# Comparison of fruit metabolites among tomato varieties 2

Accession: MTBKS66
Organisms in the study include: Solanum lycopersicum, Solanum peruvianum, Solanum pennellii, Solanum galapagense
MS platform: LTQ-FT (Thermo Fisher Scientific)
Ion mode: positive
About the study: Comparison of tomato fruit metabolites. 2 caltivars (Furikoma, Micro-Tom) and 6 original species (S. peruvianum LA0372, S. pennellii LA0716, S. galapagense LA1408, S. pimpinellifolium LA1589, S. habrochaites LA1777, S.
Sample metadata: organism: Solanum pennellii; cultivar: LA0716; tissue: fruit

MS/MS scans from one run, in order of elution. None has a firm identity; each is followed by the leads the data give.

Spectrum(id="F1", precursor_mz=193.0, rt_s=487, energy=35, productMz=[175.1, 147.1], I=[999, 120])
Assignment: Ion formula probably C6H9O7+. A better scan would help confirm this.

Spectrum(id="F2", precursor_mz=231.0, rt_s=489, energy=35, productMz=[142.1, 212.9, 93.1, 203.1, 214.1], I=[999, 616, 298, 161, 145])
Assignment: Ion formula probably C6H8KO7+. This ion alone may not settle the call.

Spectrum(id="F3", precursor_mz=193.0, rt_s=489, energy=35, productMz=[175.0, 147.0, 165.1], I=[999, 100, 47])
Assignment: Ion formula probably C6H9O7+. A better scan would help confirm this.

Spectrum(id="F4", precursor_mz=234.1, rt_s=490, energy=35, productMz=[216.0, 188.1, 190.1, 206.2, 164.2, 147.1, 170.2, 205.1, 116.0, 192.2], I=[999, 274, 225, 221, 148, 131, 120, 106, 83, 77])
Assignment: Ion formula probably C8H12NO7+. This ion alone may not settle the call.

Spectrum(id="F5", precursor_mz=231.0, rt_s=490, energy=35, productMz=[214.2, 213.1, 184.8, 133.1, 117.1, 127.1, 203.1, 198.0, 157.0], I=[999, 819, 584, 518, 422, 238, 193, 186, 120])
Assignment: Ion formula probably C6H8KO7+. This ion alone may not settle the call.

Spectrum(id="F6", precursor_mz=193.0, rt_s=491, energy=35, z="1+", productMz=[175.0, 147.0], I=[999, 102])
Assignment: Ion formula probably C6H9O7+. A better scan would help confirm this.

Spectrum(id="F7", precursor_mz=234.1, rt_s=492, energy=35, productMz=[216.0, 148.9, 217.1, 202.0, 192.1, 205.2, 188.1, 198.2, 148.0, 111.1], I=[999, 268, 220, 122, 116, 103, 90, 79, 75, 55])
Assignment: Ion formula probably C8H12NO7+. This ion alone may not settle the call.

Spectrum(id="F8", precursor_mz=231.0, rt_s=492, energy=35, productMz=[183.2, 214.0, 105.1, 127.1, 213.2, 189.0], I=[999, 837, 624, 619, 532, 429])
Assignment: Ion formula probably C6H8KO7+. This ion alone may not settle the call.

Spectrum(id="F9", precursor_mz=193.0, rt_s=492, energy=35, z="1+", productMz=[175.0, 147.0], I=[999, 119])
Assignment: Ion formula probably C6H9O7+. A better scan would help confirm this.

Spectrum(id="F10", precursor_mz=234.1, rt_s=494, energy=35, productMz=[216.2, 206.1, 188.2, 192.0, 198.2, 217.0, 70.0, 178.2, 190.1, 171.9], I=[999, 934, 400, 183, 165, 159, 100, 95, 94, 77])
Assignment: Ion formula probably C8H12NO7+. This ion alone may not settle the call.

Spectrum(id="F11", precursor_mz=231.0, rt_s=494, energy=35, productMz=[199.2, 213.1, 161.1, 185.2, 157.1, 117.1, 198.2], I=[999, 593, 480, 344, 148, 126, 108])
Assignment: Ion formula probably C6H8KO7+. This ion alone may not settle the call.

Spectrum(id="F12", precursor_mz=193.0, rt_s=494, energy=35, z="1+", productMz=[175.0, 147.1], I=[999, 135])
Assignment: Ion formula probably C6H9O7+. A better scan would help confirm this.

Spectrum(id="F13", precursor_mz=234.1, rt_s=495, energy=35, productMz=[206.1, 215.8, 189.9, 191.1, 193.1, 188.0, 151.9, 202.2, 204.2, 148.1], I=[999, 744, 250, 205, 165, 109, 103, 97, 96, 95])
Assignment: Ion formula probably C8H12NO7+. This ion alone may not settle the call.

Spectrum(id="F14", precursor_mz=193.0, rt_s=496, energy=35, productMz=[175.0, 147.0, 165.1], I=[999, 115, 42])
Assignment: Ion formula probably C6H9O7+. A better scan would help confirm this.

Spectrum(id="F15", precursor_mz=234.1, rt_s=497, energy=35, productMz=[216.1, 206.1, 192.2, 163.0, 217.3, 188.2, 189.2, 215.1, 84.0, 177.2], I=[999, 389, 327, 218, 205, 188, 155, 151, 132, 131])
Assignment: Ion formula probably C8H12NO7+. This ion alone may not settle the call.

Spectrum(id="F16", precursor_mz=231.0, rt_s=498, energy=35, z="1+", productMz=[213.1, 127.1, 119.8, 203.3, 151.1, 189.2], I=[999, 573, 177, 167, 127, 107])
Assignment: Ion formula probably C6H8KO7+. This ion alone may not settle the call.

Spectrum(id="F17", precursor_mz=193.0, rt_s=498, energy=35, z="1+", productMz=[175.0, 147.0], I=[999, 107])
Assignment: Ion formula probably C6H9O7+. A better scan would help confirm this.

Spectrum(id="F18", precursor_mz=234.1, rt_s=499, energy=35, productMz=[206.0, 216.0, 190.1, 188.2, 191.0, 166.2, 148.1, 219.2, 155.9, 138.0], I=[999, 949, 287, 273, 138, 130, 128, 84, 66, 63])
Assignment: Ion formula probably C8H12NO7+. This ion alone may not settle the call.

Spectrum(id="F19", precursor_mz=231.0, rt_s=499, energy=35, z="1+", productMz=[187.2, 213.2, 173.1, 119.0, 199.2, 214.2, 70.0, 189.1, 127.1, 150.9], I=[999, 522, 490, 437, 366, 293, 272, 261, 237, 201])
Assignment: Ion formula probably C6H8KO7+. This ion alone may not settle the call.

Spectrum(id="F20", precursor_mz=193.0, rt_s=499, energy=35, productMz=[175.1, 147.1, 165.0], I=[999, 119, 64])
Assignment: Ion formula probably C6H9O7+. A better scan would help confirm this.

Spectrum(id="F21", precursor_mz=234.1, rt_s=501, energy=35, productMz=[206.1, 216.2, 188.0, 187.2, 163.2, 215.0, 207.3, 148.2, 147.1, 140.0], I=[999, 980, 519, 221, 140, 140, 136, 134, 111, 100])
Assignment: Ion formula probably C8H12NO7+. This ion alone may not settle the call.

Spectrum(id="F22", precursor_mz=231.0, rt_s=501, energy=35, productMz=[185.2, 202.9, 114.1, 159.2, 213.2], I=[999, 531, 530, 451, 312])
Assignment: Ion formula probably C6H8KO7+. This ion alone may not settle the call.

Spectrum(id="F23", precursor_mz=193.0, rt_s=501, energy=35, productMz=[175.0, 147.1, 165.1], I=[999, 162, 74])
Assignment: Ion formula probably C6H9O7+. A better scan would help confirm this.

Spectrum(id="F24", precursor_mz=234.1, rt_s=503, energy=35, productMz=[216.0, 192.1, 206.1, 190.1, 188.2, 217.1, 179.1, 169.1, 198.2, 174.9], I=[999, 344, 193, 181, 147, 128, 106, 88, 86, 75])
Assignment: Ion formula probably C8H12NO7+. This ion alone may not settle the call.

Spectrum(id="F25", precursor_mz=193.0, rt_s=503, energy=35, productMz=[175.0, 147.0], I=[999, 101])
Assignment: Ion formula probably C6H9O7+. A better scan would help confirm this.

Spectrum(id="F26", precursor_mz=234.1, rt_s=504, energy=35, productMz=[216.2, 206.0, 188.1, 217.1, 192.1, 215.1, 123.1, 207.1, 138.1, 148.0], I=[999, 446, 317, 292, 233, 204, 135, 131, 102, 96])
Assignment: Ion formula probably C8H12NO7+. This ion alone may not settle the call.

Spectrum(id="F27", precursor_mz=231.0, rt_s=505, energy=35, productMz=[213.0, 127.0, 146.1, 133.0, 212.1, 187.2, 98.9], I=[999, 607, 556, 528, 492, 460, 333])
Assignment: Ion formula probably C6H8KO7+. This ion alone may not settle the call.

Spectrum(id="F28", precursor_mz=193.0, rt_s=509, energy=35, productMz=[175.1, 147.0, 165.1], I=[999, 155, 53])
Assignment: Ion formula probably C6H9O7+.

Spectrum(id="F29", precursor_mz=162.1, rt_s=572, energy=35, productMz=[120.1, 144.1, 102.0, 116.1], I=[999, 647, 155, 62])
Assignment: Ion formula probably C6H12NO4+.
Chance of each structure for C6H11NO4 [M+H]+: Aminoadipate, NC(CCCC(=O)O)C(=O)O, p=26% | none of these, p=74%

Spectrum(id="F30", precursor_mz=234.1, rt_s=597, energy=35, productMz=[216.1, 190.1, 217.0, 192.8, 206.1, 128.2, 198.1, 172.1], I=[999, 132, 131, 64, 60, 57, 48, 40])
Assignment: Ion formula probably C8H12NO7+. This ion alone may not settle the call.

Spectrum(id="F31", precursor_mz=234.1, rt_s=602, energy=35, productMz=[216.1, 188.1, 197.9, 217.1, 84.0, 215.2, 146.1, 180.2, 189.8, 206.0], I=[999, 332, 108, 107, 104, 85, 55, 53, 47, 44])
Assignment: Ion formula probably C8H12NO7+. This ion alone may not settle the call.

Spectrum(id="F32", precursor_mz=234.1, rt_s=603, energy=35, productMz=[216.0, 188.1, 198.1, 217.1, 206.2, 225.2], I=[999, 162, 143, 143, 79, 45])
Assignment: Ion formula probably C8H12NO7+. This ion alone may not settle the call.

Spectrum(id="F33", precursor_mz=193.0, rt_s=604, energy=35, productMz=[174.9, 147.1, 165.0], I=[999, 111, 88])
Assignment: Composition C6H9O7+; not identified further. A better scan would help confirm this.

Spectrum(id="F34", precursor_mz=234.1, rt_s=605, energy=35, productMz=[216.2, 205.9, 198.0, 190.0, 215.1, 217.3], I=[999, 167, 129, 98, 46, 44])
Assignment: Ion formula probably C8H12NO7+. This ion alone may not settle the call.
